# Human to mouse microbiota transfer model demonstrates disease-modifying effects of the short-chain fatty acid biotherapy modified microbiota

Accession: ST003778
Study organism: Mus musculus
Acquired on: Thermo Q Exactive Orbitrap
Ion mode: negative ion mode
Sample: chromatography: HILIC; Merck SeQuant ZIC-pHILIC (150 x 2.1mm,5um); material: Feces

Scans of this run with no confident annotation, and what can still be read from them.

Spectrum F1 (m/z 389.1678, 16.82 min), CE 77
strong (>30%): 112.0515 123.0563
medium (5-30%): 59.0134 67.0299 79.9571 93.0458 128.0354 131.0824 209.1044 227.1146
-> Tentative formulas, best first: C15H25N4O8-, score 0.67. If right, neutral C15H26N4O8, [M-H]-. Under C15H25N4O8-: fragments: 227.1146 C9H15N4O3-, 209.1044 C9H13N4O2-, 131.0824 C5H11N2O2-, 128.0354 C5H6NO3-, 123.0563 C6H7N2O-, 112.0515 C4H6N3O-, 93.0458 C5H5N2-, 67.0299 C3H3N2-, 59.0134 C2H3O2-. The spectrum may be mixed.

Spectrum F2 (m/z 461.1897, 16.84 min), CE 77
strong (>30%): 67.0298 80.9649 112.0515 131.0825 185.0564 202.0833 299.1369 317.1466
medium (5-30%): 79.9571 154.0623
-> Losses from the precursor: C6H10O5 to 299.1369. Low-mass fragments fit 131.0825 C5H11N2O2-, 112.0515 C4H6N3O-, 67.0298 C3H3N2-. Tentative formulas, best first: C19H25N8O6-, score 0.23; C18H29N4O10-, score 0.09.

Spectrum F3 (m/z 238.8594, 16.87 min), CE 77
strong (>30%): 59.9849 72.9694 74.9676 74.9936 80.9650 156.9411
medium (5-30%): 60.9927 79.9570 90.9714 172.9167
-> Likely inorganic or metal-containing ion.

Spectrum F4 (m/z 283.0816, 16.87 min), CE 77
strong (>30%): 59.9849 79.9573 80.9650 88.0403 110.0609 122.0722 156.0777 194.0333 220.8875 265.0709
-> Losses from the precursor: H2O to 265.0709. Low-mass fragments fit 156.0777 C6H10N3O2-, 122.0722 C6H8N3-, 110.0609 C6H8NO-, 88.0403 C3H6NO2-.

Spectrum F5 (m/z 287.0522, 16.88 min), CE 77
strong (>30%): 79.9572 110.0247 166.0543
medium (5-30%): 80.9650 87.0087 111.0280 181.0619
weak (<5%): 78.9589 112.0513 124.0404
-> Tentative composition C10H11N2O8-.
Ranked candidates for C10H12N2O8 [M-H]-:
- Orotidine, O=C(O)c1cc(=O)[nH]c(=O)n1C1OC(CO)C(O)C1O, p=49%
- something else, p=51%
Annotated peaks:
- m/z 181.0619 C8H9N2O3- (C2H2O5 lost)
- m/z 124.0404 C6H6NO2- (C4H5NO6 lost)
- m/z 110.0247 C5H4NO2- (C5H7NO6 lost)
- m/z 87.0087 C3H3O3-

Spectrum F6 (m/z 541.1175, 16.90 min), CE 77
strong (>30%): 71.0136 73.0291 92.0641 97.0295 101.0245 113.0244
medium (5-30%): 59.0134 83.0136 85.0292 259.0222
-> Low-mass fragments fit 113.0244 C5H5O3-, 101.0245 C4H5O3-, 97.0295 C5H5O2-, 85.0292 C4H5O2-, 83.0136 C4H3O2-, 73.0291 C3H5O2-, 71.0136 C3H3O2-, 59.0134 C2H3O2-. Often a marker: 113.0244 (hexuronic acid or hexose fragment); isomers are possible.

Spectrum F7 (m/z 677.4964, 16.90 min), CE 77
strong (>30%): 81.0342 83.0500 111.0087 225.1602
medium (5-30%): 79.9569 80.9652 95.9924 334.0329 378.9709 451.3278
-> Low-mass fragments fit 111.0087 C5H3O3-, 83.0500 C5H7O-, 81.0342 C5H5O-. Tentative formulas, best first: C35H69N2O10-, score 0.33.

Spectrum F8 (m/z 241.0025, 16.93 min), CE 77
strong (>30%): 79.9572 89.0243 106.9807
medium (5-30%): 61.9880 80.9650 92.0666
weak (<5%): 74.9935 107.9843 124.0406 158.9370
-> Tentative formulas, best first: C6H9O8S-, score 0.82. If right, neutral C6H10O8S, [M-H]-. Under C6H9O8S-: peaks explained: 106.9807 C2H3O3S-, 89.0243 C3H5O3-, 80.9650 HO3S-.

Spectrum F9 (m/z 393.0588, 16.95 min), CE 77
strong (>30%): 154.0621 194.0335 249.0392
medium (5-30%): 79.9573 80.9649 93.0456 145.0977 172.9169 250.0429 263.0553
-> Low-mass fragments fit 154.0621 C6H8N3O2-, 145.0977 C6H13N2O2-, 93.0456 C5H5N2-.

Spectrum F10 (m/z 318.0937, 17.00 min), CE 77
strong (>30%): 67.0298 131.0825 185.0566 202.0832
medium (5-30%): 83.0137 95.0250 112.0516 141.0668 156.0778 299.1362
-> Tentative formulas, best first: C11H16N3O8-, score 0.82. If right, neutral C11H17N3O8, [M-H]-. Under C11H16N3O8-: main product ions: 202.0832 C7H12N3O4-, 185.0566 C7H9N2O4-, 156.0778 C6H10N3O2-, 141.0668 C6H9N2O2-, 131.0825 C5H11N2O2-, 112.0516 C4H6N3O-, 95.0250 C4H3N2O-, 83.0137 C4H3O2-, 67.0298 C3H3N2-. The spectrum may be mixed.

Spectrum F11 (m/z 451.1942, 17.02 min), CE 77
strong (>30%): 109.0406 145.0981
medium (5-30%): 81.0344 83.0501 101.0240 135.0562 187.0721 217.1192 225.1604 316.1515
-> Low-mass fragments fit 145.0981 C6H13N2O2-, 109.0406 C5H5N2O-, 101.0240 C4H5O3-, 83.0501 C5H7O-, 81.0344 C5H5O-. Tentative formulas, best first: C19H27N6O7-, score 0.23. The spectrum may be mixed.

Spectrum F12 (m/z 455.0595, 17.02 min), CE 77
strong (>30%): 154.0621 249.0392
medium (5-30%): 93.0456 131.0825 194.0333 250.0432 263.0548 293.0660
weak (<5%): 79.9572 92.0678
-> Low-mass fragments fit 154.0621 C6H8N3O2-, 131.0825 C5H11N2O2-, 93.0456 C5H5N2-.

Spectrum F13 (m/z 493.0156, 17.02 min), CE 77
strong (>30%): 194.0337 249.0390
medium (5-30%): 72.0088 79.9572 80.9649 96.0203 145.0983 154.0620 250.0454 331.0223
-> Low-mass fragments fit 154.0620 C6H8N3O2-, 145.0983 C6H13N2O2-, 96.0203 C3H2N3O-, 72.0088 C2H2NO2-.

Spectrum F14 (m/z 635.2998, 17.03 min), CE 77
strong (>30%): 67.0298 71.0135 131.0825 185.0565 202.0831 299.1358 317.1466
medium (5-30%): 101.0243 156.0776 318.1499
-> Possibly a dimer of the ion at 317.1466. Low-mass fragments fit 156.0776 C6H10N3O2-, 131.0825 C5H11N2O2-, 101.0243 C4H5O3-, 71.0135 C3H3O2-, 67.0298 C3H3N2-.

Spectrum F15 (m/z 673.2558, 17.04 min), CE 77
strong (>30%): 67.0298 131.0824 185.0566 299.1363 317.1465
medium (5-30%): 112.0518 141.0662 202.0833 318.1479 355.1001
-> Low-mass fragments fit 141.0662 C6H9N2O2-, 131.0824 C5H11N2O2-, 112.0518 C4H6N3O-, 67.0298 C3H3N2-.

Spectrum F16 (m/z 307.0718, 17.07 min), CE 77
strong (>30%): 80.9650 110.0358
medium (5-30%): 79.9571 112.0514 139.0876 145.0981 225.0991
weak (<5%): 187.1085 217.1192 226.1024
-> Tentative composition C9H15N4O6S-.
Annotated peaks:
- m/z 225.0991 C9H13N4O3- (H2O3S lost)
- m/z 145.0981 C6H13N2O2- (C3H2N2O4S lost)
- m/z 139.0876 C7H11N2O- (C2H4N2O5S lost)
- m/z 112.0514 C4H6N3O- (C5H9NO5S lost)
- m/z 110.0358 C4H4N3O- (C5H11NO5S lost)
- m/z 80.9650 HO3S-

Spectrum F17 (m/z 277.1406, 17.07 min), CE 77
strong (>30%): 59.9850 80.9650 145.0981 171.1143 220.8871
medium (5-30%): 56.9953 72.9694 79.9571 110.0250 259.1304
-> Tentative composition C11H21N2O6-. Likely class: Carboxylic acids and derivatives.
Annotated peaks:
- m/z 259.1304 C11H19N2O5- (H2O lost)
- m/z 171.1143 C8H15N2O2- (C3H6O4 lost)
- m/z 145.0981 C6H13N2O2- (C5H8O4 lost)
- m/z 110.0250 C5H4NO2- (C6H17NO4 lost)

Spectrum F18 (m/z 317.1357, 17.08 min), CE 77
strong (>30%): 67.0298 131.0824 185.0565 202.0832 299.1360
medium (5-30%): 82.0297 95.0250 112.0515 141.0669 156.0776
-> Low-mass fragments fit 156.0776 C6H10N3O2-, 141.0669 C6H9N2O2-, 131.0824 C5H11N2O2-, 112.0515 C4H6N3O-, 95.0250 C4H3N2O-, 82.0297 C4H4NO-, 67.0298 C3H3N2-. Tentative formulas, best first: C13H21N2O7-, score 0.12. The spectrum may be mixed.

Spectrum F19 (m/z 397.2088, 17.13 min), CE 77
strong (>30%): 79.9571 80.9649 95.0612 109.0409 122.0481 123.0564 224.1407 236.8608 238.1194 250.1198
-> Low-mass fragments fit 123.0564 C6H7N2O-, 109.0409 C5H5N2O-, 95.0612 C5H7N2-. Tentative formulas, best first: C18H29N4O6-, score 0.12.

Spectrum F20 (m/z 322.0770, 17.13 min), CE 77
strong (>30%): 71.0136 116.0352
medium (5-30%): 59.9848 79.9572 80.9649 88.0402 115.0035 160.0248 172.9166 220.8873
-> Losses from the precursor: C6H10O5 to 160.0248. Low-mass fragments fit 116.0352 C4H6NO3-, 115.0035 C4H3O4-, 88.0402 C3H6NO2-, 71.0136 C3H3O2-. Tentative formulas, best first: C11H16NO10-, score 0.39.

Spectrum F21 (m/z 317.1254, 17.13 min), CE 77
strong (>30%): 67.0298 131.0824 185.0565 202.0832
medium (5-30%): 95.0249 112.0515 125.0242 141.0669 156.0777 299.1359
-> Tentative formulas, best first: C15H17N4O4-, score 0.71. If right, neutral C15H18N4O4, [M-H]-. Under C15H17N4O4-: peaks explained: 202.0832 C7H12N3O4-, 185.0565 C7H9N2O4-, 156.0777 C6H10N3O2-, 141.0669 C6H9N2O2-, 131.0824 C5H11N2O2-, 125.0242 C6H5O3-, 112.0515 C4H6N3O-, 95.0249 C4H3N2O-, 67.0298 C3H3N2-. The spectrum may be mixed.

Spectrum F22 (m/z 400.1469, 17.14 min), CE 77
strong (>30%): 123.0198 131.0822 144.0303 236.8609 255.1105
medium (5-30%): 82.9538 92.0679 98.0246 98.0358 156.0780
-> Low-mass fragments fit 144.0303 C5H6NO4-, 131.0822 C5H11N2O2-, 123.0198 C5H3N2O2-, 98.0358 C3H4N3O-, 98.0246 C4H4NO2-.

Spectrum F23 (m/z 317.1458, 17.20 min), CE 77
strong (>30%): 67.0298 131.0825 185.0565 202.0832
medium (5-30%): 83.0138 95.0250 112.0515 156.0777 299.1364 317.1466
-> Tentative composition C12H21N4O6-.
Annotated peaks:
- m/z 317.1466 C12H21N4O6- precursor
- m/z 299.1364 C12H19N4O5- (H2O lost)
- m/z 202.0832 C7H12N3O4- (C5H9NO2 lost)
- m/z 185.0565 C7H9N2O4- (C5H12N2O2 lost)
- m/z 156.0777 C6H10N3O2- (C6H11NO4 lost)
- m/z 131.0825 C5H11N2O2- (C7H10N2O4 lost)
- m/z 112.0515 C4H6N3O-
- m/z 95.0250 C4H3N2O-
- m/z 83.0138 C4H3O2-
- m/z 67.0298 C3H3N2-

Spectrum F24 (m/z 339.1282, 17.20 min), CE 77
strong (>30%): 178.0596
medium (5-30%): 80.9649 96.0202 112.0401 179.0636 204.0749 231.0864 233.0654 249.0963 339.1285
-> Tentative composition C12H20N4NaO6-. Another ion of the same compound would help confirm this.
Annotated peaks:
- m/z 339.1285 C12H20N4NaO6- precursor
- m/z 249.0963 C9H14N4NaO3- (C3H6O3 lost)
- m/z 233.0654 C8H10N4NaO3- (C4H10O3 lost)
- m/z 204.0749 C8H11N3NaO2- (C4H9NO4 lost)
- m/z 178.0596 C6H9N3NaO2- (C6H11NO4 lost)
- m/z 112.0401 C5H6NO2-
- m/z 96.0202 C3H2N3O-

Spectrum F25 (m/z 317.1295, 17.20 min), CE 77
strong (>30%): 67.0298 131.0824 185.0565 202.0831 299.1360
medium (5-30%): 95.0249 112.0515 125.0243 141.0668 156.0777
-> Low-mass fragments fit 156.0777 C6H10N3O2-, 141.0668 C6H9N2O2-, 131.0824 C5H11N2O2-, 112.0515 C4H6N3O-, 95.0249 C4H3N2O-, 67.0298 C3H3N2-. The spectrum may be mixed.

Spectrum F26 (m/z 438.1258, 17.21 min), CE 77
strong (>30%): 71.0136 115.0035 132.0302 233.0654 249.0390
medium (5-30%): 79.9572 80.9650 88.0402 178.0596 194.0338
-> Low-mass fragments fit 115.0035 C4H3O4-, 88.0402 C3H6NO2-, 71.0136 C3H3O2-.

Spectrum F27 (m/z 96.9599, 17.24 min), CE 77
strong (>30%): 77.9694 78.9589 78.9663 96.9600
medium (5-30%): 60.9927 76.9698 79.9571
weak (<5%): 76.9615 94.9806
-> Likely inorganic or metal-containing ion. The spectrum may be mixed.

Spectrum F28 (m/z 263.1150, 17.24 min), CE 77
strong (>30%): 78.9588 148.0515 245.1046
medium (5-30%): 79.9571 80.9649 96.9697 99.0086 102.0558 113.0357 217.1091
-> Tentative composition C12H15N4O3-. The spectrum may be mixed.
Annotated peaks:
- m/z 245.1046 C12H13N4O2- (H2O lost)
- m/z 217.1091 C11H13N4O- (CH2O2 lost)
- m/z 148.0515 C7H6N3O- (C5H9NO2 lost)
- m/z 113.0357 C4H5N2O2- (C8H10N2O lost)
- m/z 102.0558 C4H8NO2- (C8H7N3O lost)
- m/z 99.0086 C4H3O3- (C8H12N4 lost)

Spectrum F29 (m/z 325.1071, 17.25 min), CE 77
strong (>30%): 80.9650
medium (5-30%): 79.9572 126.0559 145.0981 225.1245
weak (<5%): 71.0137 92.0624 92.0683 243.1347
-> Tentative formulas, best first: C11H21N2O7S-, score 0.79. Under C11H21N2O7S-: main product ions: 243.1347 C11H19N2O4-, 225.1245 C11H17N2O3-, 145.0981 C6H13N2O2-, 126.0559 C6H8NO2-, 80.9650 HO3S-.

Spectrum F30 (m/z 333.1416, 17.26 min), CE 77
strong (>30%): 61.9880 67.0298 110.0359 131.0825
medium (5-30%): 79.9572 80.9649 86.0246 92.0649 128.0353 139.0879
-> Tentative formulas, best first: C12H21N4O7-, score 0.80. Under C12H21N4O7-: fragment formulas: 139.0879 C7H11N2O-, 131.0825 C5H11N2O2-, 128.0353 C5H6NO3-, 110.0359 C4H4N3O-, 86.0246 C3H4NO2-, 67.0298 C3H3N2-.

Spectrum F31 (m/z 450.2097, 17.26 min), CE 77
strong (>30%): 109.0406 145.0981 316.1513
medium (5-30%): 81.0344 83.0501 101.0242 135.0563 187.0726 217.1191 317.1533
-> Tentative formulas, best first: C18H32N3O10-, score 0.58. Under C18H32N3O10-: fragment formulas: 316.1513 C13H22N3O6-, 217.1191 C9H17N2O4-, 187.0726 C7H11N2O4-, 145.0981 C6H13N2O2-, 135.0563 C7H7N2O-, 109.0406 C5H5N2O-, 101.0242 C4H5O3-, 83.0501 C5H7O-, 81.0344 C5H5O-.

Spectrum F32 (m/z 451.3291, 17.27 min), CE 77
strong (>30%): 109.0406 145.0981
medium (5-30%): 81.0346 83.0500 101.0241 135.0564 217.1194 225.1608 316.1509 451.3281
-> Tentative composition C24H43N4O4-. This spectrum alone may not be enough to confirm it. The spectrum may be mixed.
Ranked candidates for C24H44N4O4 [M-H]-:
- O=C1CCCCC(=O)NCCCCCCNC(=O)CCCCC(=O)NCCCCCCN1, p=28%
- something else, p=72%
Annotated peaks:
- m/z 451.3281 C24H43N4O4- precursor
- m/z 225.1608 C12H21N2O2-
- m/z 217.1194 C9H17N2O4-
- m/z 145.0981 C6H13N2O2-
- m/z 135.0564 C7H7N2O-
- m/z 109.0406 C5H5N2O-
- m/z 101.0241 C4H5O3-
- m/z 83.0500 C5H7O-
- m/z 81.0346 C5H5O-

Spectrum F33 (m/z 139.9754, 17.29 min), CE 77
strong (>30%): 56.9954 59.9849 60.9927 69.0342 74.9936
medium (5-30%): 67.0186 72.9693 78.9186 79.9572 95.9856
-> Losses from the precursor: CO2 to 95.9856.

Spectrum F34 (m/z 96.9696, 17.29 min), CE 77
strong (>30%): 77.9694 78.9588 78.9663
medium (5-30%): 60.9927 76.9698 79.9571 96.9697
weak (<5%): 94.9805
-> Likely inorganic or metal-containing ion.
